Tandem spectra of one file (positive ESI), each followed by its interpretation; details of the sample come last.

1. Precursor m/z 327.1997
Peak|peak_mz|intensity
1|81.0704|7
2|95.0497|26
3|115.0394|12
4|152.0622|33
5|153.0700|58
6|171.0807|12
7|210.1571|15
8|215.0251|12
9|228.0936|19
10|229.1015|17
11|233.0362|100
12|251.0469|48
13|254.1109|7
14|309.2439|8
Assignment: Ion formula probably C17H28NO5+. The selected precursor is its M+1 isotope peak. Observed at 615 s.

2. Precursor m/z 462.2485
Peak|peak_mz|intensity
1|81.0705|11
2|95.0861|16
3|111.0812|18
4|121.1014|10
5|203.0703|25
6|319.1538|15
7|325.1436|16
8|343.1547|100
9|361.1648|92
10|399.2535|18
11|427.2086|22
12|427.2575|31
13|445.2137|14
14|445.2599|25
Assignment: Ion formula probably C25H36NO7+. Confidence 0.61. Observed at 617 s.
Peak formulas, by exact mass: 81.0705 C6H9+; 95.0861 C7H11+; 111.0812 C7H11O+; 121.1014 C9H13+; 203.0703 C12H11O3+; 343.1547 C20H23O5+; 361.1648 C20H25O6+

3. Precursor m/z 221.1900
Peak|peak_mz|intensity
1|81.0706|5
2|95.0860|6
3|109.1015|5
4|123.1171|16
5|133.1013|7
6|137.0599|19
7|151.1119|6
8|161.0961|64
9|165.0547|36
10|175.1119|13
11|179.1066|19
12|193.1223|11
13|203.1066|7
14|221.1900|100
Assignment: C15H25O+; most likely C15H24O as [M+H]+. No structure assigned. Observed at 628 s.

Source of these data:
Source given for the study: environmental samples
Instrument: Q Exactive
Preparation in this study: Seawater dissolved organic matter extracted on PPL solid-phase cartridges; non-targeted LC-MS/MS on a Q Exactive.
Run details: extract: PPL solid-phase extraction; material: seawater dissolved organic matter, PPL extract; setting: California Current Ecosystem, summer 2019
Project: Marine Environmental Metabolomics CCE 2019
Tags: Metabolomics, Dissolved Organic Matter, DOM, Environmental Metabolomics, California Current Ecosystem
